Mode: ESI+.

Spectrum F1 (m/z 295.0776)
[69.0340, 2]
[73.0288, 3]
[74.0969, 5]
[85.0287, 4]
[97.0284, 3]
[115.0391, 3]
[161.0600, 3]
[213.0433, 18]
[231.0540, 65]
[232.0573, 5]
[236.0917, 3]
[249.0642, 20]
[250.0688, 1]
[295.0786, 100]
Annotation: Small ions: 85.0287 C4H5O2+, 74.0969 C4H12N+, 73.0288 C3H5O2+. Retention time: 2.2 min.

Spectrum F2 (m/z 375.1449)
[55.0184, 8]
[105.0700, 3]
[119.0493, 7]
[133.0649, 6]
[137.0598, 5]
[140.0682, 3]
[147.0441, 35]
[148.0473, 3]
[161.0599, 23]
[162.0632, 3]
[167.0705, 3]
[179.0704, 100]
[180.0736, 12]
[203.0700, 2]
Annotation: Ion C20H23O7+, likely [M+H]+ of C20H22O7; structure open. Estimated probability 0.76. Retention time: 2.2 min.
Peaks:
55.0184 C3H3O+
119.0493 C8H7O+
133.0649 C9H9O+
137.0598 C8H9O2+
147.0441 C9H7O2+
161.0599 C10H9O2+
179.0704 C10H11O3+
Candidates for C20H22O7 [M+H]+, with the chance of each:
Erythro-Guaiacylglycerol-beta-coniferyl aldehyde ether, COc1cc(C(O)C(CO)Oc2ccc(C=CC=O)cc2OC)ccc1O 0.21
COc1cc(C(O)C(O)COc2ccc(C=CC=O)cc2OC)ccc1O 0.12
other 0.67

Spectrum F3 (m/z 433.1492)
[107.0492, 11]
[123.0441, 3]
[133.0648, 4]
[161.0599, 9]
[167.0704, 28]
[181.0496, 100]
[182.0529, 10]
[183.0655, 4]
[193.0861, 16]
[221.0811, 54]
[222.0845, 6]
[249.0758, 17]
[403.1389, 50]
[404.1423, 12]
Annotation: Ion C22H25O9+, likely [M+H]+ of C22H24O9; structure open. Estimated probability 0.86. Retention time: 2.2 min.
Peaks:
107.0492 C7H7O+
133.0648 C9H9O+
161.0599 C10H9O2+
167.0704 C9H11O3+
181.0496 C9H9O4+
193.0861 C11H13O3+
221.0811 C12H13O4+
249.0758 C13H13O5+
403.1389 C21H23O8+ (CH2O lost)
Candidates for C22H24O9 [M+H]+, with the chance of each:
C=C(C(=O)c1cc(OC)c(O)c(OC)c1)C(CO)C(=O)c1cc(OC)c(O)c(OC)c1 0.18
COc1cc(C2OC(=O)C3C(c4cc(OC)c(O)c(OC)c4)OCC23)cc(OC)c1O (in silico) 0.09
other 0.73

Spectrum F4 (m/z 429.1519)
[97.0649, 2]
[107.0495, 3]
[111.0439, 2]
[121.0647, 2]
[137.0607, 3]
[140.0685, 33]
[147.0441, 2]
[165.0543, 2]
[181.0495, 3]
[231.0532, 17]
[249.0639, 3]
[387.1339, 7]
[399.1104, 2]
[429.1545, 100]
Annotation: Ion formula probably C21H26NaO8+. Another ion of the same compound would help confirm this. Retention time: 2.2 min.

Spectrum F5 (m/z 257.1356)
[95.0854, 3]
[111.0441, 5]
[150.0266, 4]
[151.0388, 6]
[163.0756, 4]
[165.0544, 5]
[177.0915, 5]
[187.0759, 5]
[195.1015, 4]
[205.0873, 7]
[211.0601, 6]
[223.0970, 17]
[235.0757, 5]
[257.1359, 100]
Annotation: Ion formula C11H22NaO5+; adduct and structure open. Another ion of the same compound would help confirm this. Retention time: 2.3 min.

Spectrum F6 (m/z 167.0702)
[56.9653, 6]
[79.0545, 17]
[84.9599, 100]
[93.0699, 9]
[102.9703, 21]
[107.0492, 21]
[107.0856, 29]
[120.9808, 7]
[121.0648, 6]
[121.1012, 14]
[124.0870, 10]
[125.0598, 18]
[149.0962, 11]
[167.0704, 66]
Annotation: Ion C9H11O3+, likely [M+H]+ of C9H10O3; structure open. Retention time: 2.3 min.

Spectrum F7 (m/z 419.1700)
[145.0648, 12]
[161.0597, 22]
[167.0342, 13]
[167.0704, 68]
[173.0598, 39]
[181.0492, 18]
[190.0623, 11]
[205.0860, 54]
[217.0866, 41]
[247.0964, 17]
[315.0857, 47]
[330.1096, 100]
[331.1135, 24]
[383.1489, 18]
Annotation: [M+H]+ of C22H26O8; probably syringaresinol, COc1cc(C2OCC3C(c4cc(OC)c(O)c(OC)c4)OCC23)cc(OC)c1O or a near isomer. Estimated probability 0.77. Retention time: 2.3 min.
Peaks:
145.0648 C10H9O+
161.0597 C10H9O2+
167.0342 C8H7O4+
167.0704 C9H11O3+
173.0598 C11H9O2+
181.0492 C9H9O4+
190.0623 C11H10O3+•
205.0860 C12H13O3+
217.0866 C13H13O3+
247.0964 C14H15O4+
315.0857 C17H15O6+
330.1096 C18H18O6+•
383.1489 C22H23O6+ (2 H2O lost)
Candidates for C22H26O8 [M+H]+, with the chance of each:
syringaresinol, COc1cc(C2OCC3C(c4cc(OC)c(O)c(OC)c4)OCC23)cc(OC)c1O 0.34
other 0.66

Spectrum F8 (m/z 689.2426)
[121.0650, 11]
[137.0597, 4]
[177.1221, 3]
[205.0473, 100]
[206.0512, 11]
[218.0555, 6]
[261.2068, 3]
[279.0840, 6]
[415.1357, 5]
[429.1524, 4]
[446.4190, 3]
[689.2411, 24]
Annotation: Ion C32H42NaO15+, likely [M+Na]+ of C32H42O15; structure open. Estimated probability 0.79. Retention time: 2.3 min.
Peaks:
121.0650 C8H9O+
137.0597 C8H9O2+
205.0473 C9H10NaO4+
279.0840 C12H16NaO6+
415.1357 C20H24NaO8+
689.2411 C32H42NaO15+ (precursor)
Candidates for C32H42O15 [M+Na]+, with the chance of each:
COc1cc(C(O)C(CO)Oc2c(OC)cc(C(O)C(CO)Oc3c(OC)cc(C(O)C(O)CO)cc3OC)cc2OC)ccc1O (in silico) 0.13
other 0.87

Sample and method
Source: Mus musculus
MS platform: Q Exactive
Study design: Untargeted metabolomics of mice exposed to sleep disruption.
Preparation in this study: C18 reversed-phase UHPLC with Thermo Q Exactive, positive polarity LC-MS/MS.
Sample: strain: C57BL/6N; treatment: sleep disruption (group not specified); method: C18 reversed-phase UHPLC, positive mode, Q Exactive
Project: ONR MouseStudy
Tags: Sleep disruption
